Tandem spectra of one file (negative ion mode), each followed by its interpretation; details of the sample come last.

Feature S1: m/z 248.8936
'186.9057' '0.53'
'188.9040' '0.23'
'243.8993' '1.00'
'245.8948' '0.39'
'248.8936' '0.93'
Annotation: Likely inorganic or metal-containing ion. Estimated probability 0.80.

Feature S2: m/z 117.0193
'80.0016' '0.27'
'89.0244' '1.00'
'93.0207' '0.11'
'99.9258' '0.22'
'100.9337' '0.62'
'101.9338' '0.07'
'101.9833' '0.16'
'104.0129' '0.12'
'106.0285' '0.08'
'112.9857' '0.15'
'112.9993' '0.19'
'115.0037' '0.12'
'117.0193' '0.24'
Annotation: Likely formula C4H6O4 ([M-H]-, ion C4H5O4-).

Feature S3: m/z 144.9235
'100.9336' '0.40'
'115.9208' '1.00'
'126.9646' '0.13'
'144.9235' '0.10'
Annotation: Likely inorganic or metal-containing ion. Estimated probability 0.80.

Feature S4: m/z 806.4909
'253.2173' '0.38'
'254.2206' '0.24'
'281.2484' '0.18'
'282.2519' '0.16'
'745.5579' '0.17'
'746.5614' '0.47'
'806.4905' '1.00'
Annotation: Ion formula C41H74O13P-; adduct and structure open. The selected precursor is its M+1 isotope peak.

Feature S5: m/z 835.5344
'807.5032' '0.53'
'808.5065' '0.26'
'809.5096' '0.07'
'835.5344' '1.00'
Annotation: Likely formula C43H81O13P ([M-H]-, ion C43H80O13P-). Class: Glycerophospholipids. A better scan would help confirm this. Estimated probability 0.93.
Peaks:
  835.5344 = C43H80O13P- precursor
  807.5032 = C41H76O13P- loss of C2H4

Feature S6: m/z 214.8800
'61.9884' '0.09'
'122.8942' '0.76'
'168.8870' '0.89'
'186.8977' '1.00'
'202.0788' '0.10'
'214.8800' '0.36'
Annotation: Likely inorganic or metal-containing ion. Estimated probability 0.80.

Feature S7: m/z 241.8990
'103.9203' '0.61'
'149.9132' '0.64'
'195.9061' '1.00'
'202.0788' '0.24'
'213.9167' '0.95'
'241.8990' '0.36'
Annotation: Likely inorganic or metal-containing ion. Estimated probability 0.80.

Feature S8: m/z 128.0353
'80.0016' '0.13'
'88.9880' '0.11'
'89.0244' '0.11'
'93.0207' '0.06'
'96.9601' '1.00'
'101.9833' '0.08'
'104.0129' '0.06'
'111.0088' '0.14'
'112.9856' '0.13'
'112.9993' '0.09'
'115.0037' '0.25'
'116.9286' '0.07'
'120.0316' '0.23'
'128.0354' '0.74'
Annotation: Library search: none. Formula: undetermined. Neutral losses: NH3 to 111.0088. By mass alone: 111.0088 C5H3O3-.
